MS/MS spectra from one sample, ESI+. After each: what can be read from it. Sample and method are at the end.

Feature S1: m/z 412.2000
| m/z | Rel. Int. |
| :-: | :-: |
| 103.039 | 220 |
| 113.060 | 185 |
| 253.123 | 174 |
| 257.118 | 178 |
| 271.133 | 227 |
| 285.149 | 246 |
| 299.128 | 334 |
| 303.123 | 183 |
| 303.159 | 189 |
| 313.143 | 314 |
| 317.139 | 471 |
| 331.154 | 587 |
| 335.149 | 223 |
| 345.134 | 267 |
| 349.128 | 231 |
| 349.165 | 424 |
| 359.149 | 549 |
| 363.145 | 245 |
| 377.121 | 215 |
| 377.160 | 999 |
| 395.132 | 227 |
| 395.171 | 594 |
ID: Fragments with one fitting formula: 113.060 C6H9O2+, 103.039 C4H7O3+. Retention 344 s.

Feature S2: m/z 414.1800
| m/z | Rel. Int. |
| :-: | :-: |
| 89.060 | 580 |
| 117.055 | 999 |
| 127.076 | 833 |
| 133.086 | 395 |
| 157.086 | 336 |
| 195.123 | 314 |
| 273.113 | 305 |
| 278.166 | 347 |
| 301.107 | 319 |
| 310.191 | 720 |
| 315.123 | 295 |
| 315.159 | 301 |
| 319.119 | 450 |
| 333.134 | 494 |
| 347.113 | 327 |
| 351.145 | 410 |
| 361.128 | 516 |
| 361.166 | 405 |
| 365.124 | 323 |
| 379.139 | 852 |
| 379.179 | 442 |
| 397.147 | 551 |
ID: Likely metal adduct ion. A better scan would help confirm this. Retention 310 s.

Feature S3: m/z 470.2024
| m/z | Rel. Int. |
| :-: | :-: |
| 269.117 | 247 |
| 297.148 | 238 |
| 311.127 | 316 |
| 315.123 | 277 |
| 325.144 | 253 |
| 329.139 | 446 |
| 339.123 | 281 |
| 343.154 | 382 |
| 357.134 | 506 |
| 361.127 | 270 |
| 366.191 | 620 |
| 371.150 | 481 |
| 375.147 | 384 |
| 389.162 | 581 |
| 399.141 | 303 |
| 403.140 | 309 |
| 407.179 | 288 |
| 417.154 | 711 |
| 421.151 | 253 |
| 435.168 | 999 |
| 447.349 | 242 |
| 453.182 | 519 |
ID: The ion is C22H32NO10+. Retention 306 s.
Assigned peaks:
  297.148 C19H21O3+
  311.127 C19H19O4+
  325.144 C20H21O4+
  329.139 C19H21O5+
  339.123 C20H19O5+
  343.154 C20H23O5+
  357.134 C20H21O6+
  366.191 C19H28NO6+
  371.150 C21H23O6+
  403.140 C21H23O8+
  407.179 C17H29NO10+•
  417.154 C22H25O8+
  421.151 C21H25O9+

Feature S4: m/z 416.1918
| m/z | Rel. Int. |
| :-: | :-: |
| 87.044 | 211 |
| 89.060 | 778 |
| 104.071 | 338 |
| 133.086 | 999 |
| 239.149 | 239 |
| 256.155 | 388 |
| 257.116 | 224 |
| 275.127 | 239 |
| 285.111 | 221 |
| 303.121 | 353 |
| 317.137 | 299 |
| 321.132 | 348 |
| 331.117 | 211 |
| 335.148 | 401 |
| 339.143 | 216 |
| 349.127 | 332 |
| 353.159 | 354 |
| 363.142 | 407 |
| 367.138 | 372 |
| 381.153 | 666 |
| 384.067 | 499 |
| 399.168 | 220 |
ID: The ion is C19H30NO9+. Retention 329 s.

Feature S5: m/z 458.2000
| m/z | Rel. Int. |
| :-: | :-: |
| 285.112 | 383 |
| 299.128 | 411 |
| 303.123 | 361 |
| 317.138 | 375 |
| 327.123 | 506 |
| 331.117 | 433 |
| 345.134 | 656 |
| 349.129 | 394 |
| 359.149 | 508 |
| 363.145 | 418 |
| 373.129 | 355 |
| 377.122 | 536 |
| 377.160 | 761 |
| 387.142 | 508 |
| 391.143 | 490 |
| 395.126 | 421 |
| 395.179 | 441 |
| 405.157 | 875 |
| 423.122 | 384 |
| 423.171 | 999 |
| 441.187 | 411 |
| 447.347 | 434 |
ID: The ion is C21H32NO10+. Retention 294 s.
Assigned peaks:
  299.128 C18H19O4+
  317.138 C18H21O5+
  327.123 C19H19O5+
  331.117 C18H19O6+
  345.134 C19H21O6+
  349.129 C18H21O7+
  359.149 C20H23O6+
  363.145 C19H23O7+
  373.129 C20H21O7+
  377.160 C20H25O7+

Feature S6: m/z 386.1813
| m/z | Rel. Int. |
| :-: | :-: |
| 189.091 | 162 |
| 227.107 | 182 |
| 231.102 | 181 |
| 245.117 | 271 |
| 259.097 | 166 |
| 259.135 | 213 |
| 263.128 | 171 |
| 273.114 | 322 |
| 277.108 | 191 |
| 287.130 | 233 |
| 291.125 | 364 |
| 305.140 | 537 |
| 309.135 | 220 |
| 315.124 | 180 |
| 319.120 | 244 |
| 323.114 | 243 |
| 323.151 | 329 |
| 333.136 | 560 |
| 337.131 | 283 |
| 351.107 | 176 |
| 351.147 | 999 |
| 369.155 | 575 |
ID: The ion is C18H28NO8+. A better scan would help confirm this. Retention 306 s.

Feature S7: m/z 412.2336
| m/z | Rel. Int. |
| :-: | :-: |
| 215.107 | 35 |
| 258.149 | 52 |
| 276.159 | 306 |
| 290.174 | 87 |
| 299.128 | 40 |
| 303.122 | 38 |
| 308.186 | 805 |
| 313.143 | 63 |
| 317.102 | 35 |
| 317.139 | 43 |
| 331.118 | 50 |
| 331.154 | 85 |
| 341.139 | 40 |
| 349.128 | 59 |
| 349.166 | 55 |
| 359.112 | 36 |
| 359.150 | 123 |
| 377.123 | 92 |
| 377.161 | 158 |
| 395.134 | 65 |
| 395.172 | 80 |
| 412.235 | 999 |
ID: Likely formula C21H33NO7 ([M+H]+, ion C21H34NO7+). Retention 299 s.
Assigned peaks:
  215.107 C14H15O2+
  276.159 C16H22NO3+
  290.174 C17H24NO3+
  299.128 C18H19O4+
  308.186 C17H26NO4+
  313.143 C19H21O4+
  317.139 C18H21O5+
  331.154 C19H23O5+
  412.235 C21H34NO7+ (precursor)

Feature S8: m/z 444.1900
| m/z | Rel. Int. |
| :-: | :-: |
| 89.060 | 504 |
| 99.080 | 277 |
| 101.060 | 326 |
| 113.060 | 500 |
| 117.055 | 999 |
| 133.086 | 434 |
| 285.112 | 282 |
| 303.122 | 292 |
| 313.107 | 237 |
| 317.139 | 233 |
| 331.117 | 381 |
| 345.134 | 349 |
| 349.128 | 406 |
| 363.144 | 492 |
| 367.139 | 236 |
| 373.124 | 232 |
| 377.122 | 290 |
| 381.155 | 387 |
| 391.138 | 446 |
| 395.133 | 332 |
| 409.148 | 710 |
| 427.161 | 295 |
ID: Fragments with one fitting formula: 133.086 C6H13O3+, 117.055 C5H9O3+, 113.060 C6H9O2+, 101.060 C5H9O2+, 99.080 C6H11O+, 89.060 C4H9O2+. Often a marker: 133.086 (polyethylene glycol unit), 89.060 (polyethylene glycol unit); isomers are possible. Retention 311 s.

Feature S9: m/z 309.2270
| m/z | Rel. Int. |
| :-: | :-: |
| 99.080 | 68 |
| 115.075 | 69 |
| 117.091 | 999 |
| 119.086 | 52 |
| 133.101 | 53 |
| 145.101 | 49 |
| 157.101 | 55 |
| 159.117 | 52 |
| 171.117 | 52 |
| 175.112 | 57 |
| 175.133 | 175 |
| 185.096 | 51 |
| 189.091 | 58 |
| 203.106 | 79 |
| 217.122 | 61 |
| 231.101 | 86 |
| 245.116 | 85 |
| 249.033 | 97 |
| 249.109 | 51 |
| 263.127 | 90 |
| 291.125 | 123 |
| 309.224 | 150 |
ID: Tentatively PPG (5), CC(O)COC(C)COC(C)COC(C)COC(C)CO or a related isomer (C15H32O6, [M+H]+). Retention 325 s.
Assigned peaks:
  99.080 C6H11O+
  115.075 C6H11O2+
  117.091 C6H13O2+
  119.086 C9H11+
  133.101 C10H13+
  145.101 C11H13+
  157.101 C12H13+
  159.117 C12H15+
  175.133 C9H19O3+
  309.224 C15H33O6+ (precursor)

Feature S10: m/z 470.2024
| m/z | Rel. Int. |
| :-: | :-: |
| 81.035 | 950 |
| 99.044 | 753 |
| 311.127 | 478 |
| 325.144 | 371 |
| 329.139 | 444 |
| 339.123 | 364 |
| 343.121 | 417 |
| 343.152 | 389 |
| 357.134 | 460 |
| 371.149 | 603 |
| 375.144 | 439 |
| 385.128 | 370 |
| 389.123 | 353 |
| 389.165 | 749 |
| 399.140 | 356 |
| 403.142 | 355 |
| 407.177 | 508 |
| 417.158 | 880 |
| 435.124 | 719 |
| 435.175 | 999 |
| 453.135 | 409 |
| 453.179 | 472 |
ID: The ion is C22H32NO10+. Retention 287 s.

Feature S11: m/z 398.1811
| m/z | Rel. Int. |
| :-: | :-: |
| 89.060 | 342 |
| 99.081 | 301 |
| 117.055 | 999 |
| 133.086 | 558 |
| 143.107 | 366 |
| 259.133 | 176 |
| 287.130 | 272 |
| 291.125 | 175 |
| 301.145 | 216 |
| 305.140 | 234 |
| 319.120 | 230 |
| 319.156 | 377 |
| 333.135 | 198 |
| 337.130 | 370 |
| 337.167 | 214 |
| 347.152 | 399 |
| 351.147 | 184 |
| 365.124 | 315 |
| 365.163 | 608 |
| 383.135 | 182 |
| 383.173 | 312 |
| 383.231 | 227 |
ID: The ion is C19H28NO8+. A better scan would help confirm this. Retention 325 s.

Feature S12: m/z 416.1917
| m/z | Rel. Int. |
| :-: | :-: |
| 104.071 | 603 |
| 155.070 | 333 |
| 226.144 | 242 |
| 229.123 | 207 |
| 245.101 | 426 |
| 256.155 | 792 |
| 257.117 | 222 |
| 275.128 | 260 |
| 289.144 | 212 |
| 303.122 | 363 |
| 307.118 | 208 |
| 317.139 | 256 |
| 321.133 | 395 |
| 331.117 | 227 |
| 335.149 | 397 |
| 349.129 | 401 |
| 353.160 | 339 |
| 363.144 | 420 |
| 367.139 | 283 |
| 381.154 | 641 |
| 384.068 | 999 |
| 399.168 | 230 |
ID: Tentative composition C19H30NO9+. Retention 335 s.
Assigned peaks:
  104.071 C4H10NO2+
  155.070 C8H11O3+
  226.144 C12H20NO3+
  256.155 C13H22NO4+
  257.117 C16H17O3+
  275.128 C16H19O4+
  289.144 C17H21O4+
  303.122 C17H19O5+
  307.118 C16H19O6+
  317.139 C18H21O5+
  321.133 C17H21O6+
  331.117 C18H19O6+
  335.149 C18H23O6+
  349.129 C18H21O7+
  353.160 C18H25O7+
  363.144 C19H23O7+
  367.139 C18H23O8+
  381.154 C19H25O8+

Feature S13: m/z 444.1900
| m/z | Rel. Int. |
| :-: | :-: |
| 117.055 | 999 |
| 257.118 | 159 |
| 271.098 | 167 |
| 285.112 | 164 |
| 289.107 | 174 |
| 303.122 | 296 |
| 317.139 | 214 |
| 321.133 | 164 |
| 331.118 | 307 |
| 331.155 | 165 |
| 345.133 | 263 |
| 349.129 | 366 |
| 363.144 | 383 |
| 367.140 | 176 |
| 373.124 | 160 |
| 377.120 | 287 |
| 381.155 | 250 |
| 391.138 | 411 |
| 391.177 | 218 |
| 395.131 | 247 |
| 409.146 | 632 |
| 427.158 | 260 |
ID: Fragments with one fitting formula: 117.055 C5H9O3+. Retention 317 s.

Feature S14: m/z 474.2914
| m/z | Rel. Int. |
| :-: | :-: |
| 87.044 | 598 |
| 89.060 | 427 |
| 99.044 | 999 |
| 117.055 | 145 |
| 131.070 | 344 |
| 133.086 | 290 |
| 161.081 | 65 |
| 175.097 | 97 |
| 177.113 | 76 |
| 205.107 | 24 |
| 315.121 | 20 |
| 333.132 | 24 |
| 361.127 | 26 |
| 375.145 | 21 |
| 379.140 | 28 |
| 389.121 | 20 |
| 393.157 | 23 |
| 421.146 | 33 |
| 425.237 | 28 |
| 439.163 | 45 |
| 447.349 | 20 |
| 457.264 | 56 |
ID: Tentatively COC(=O)CCOCCOCCOCCOCCOCCOCCOCCOCCO or a related isomer (C20H40O11, [M+NH4]+). Retention 294 s.
Possible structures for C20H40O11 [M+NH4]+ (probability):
  COC(=O)CCOCCOCCOCCOCCOCCOCCOCCOCCO (16%)
  none of these (84%)
Assigned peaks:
  87.044 C4H7O2+
  89.060 C4H9O2+
  99.044 C5H7O2+
  117.055 C5H9O3+
  131.070 C6H11O3+
  133.086 C6H13O3+
  161.081 C7H13O4+
  175.097 C8H15O4+
  177.113 C8H17O4+
  457.264 C20H41O11+

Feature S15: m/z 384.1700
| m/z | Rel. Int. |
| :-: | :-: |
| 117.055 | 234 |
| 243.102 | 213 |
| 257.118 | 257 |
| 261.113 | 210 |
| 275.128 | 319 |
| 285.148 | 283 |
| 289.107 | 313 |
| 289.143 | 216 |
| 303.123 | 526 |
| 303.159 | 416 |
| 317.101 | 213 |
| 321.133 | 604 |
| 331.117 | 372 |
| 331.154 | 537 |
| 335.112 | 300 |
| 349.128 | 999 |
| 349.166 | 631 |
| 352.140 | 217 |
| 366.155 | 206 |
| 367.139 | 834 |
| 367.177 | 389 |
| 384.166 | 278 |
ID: Likely metal adduct ion. Retention 308 s.

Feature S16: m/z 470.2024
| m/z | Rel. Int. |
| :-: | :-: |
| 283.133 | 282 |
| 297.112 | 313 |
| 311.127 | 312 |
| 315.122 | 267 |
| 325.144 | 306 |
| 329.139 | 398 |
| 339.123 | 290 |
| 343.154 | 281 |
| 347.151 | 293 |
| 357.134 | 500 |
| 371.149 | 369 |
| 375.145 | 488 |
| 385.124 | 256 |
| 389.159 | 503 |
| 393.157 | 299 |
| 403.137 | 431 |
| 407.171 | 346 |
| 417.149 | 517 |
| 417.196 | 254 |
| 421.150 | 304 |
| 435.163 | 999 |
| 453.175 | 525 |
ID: Likely formula C22H28O10 ([M+NH4]+, ion C22H32NO10+). Retention 338 s.
Assigned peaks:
  311.127 C19H19O4+
  325.144 C20H21O4+
  329.139 C19H21O5+
  339.123 C20H19O5+
  343.154 C20H23O5+
  357.134 C20H21O6+
  371.149 C21H23O6+
  375.145 C20H23O7+
  389.159 C21H25O7+
  407.171 C21H27O8+
  421.150 C21H25O9+
  453.175 C22H29O10+

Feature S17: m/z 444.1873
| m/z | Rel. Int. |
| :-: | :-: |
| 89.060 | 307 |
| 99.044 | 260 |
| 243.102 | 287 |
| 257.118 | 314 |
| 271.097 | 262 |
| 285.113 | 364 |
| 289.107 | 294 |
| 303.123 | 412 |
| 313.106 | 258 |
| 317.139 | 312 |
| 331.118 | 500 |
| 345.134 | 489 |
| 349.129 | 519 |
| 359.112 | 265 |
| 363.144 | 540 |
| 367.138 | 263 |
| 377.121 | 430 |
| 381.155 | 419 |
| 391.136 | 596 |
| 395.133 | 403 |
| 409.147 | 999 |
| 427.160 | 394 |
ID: Likely formula C20H26O10 ([M+NH4]+, ion C20H30NO10+). Retention 306 s.
Assigned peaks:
  89.060 C4H9O2+
  99.044 C5H7O2+
  243.102 C15H15O3+
  285.113 C17H17O4+
  303.123 C17H19O5+
  313.106 C18H17O5+
  317.139 C18H21O5+
  331.118 C18H19O6+
  345.134 C19H21O6+
  349.129 C18H21O7+
  359.112 C19H19O7+
  363.144 C19H23O7+
  367.138 C18H23O8+
  381.155 C19H25O8+
  395.133 C19H23O9+
  427.160 C20H27O10+

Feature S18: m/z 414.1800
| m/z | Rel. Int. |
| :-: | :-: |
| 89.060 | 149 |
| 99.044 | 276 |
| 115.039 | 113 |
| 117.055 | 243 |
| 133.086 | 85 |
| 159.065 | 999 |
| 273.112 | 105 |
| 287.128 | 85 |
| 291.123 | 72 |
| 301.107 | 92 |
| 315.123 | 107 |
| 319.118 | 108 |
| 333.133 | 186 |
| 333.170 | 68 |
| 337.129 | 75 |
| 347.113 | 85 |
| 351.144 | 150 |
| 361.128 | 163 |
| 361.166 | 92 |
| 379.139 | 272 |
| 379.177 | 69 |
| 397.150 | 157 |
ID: Likely metal adduct ion. A better scan would help confirm this. Retention 289 s.

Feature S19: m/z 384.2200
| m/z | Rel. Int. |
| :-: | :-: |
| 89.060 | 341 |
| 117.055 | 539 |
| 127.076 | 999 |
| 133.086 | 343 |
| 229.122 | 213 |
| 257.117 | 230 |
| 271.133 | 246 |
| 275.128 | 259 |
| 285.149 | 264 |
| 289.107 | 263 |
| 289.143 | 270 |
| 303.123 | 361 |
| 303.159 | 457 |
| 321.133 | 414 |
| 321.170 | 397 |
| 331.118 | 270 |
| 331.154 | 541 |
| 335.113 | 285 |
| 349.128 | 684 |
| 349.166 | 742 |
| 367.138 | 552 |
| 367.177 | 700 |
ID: Fragments with one fitting formula: 133.086 C6H13O3+, 127.076 C7H11O2+, 117.055 C5H9O3+, 89.060 C4H9O2+. Often a marker: 133.086 (polyethylene glycol unit), 89.060 (polyethylene glycol unit); isomers are possible. Retention 337 s.

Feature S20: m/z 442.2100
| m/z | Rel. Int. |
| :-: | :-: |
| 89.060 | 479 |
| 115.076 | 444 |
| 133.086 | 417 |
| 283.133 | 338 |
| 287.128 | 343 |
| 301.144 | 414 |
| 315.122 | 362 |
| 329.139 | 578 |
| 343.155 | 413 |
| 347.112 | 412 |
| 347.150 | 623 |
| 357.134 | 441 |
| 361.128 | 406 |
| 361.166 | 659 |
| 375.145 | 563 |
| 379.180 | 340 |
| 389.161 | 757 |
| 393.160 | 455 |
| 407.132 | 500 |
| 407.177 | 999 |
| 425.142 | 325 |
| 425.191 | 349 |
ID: Likely formula C21H28O9 ([M+NH4]+, ion C21H32NO9+). Retention 341 s.
Assigned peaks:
  89.060 C4H9O2+
  115.076 C6H11O2+
  133.086 C6H13O3+
  283.133 C18H19O3+
  301.144 C18H21O4+
  315.122 C18H19O5+
  329.139 C19H21O5+
  343.155 C20H23O5+
  347.112 C18H19O7+
  347.150 C19H23O6+
  357.134 C20H21O6+
  361.128 C19H21O7+
  361.166 C20H25O6+
  375.145 C20H23O7+
  389.161 C21H25O7+

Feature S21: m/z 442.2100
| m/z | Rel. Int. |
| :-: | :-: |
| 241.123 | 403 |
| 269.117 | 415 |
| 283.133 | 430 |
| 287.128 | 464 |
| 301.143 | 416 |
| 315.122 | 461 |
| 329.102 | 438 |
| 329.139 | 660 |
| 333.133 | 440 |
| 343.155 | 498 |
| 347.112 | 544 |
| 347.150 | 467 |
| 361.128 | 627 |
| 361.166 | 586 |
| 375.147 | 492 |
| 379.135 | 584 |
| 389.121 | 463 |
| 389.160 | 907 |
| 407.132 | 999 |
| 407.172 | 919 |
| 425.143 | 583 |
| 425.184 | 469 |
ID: Likely formula C21H28O9 ([M+NH4]+, ion C21H32NO9+). Retention 311 s.
Assigned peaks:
  241.123 C16H17O2+
  283.133 C18H19O3+
  301.143 C18H21O4+
  315.122 C18H19O5+
  329.102 C18H17O6+
  329.139 C19H21O5+
  333.133 C18H21O6+
  343.155 C20H23O5+
  347.112 C18H19O7+
  347.150 C19H23O6+
  361.128 C19H21O7+
  361.166 C20H25O6+
  389.160 C21H25O7+
  407.172 C21H27O8+

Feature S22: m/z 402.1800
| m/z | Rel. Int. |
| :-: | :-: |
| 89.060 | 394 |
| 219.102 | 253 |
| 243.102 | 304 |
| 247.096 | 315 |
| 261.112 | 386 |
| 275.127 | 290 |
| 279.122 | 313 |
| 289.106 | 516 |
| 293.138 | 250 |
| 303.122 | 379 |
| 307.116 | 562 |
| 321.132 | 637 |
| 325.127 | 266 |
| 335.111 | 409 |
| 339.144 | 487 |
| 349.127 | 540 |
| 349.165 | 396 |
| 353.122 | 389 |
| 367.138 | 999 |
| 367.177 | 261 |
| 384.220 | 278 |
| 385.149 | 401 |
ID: Reads as calcium adduct ion (CaC17H32NO7+). Retention 303 s.

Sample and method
Source given for the study: environmental samples
Instrument: Q Exactive
Study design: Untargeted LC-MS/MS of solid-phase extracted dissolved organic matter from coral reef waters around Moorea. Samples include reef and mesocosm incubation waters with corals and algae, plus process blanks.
Extract: solid-phase extraction (PPL)
Setting: coral reef, Moorea
Material: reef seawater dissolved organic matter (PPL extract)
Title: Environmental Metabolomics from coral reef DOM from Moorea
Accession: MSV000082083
